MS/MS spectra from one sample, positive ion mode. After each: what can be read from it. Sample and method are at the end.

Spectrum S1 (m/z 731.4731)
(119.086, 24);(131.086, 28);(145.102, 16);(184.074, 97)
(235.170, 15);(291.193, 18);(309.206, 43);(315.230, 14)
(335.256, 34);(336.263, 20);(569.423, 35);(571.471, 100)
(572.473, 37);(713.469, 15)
Small ions: 131.086 C10H11+, 119.086 C9H11+. It comes off at 9.2 min.

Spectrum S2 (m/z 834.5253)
(146.981, 44) <C2H5NaO4P+>;(184.073, 100);(563.374, 37);(651.458, 41)
(652.600, 40);(687.367, 38);(688.368, 18);(705.432, 27)
(746.436, 47) <C39H66NNaO9P+ (loss of C5H12O)>;(747.445, 28) <C39H67NNaO9P+•>;(775.455, 18) <C41H69NaO10P+ (loss of C3H9N)>;(776.589, 41)
(777.595, 17);(834.525, 52) <precursor>
Best ion formula, uncertain: C44H78NNaO10P+. A better scan would help confirm this. Estimated probability 0.71. It comes off at 8.9 min.

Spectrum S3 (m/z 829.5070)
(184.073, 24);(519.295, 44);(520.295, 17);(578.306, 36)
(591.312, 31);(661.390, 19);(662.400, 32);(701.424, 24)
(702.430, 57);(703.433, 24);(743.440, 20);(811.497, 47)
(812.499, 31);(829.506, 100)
Mass differences fit H2O to 811.497. It comes off at 9.1 min.

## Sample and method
Source given for the study: food metagenome
Mass spectrometer: maXis
Preparation in this study: Ethanol extraction of food and beverage samples; C18 reversed-phase UHPLC; Bruker maXis Impact Q-TOF; positive polarity LC-MS/MS with ramped collision energies.
Extract: ethanol
Material: food and beverage
Method: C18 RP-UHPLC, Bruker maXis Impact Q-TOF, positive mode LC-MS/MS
Title: Global Foodomics dataset 3500
Accession: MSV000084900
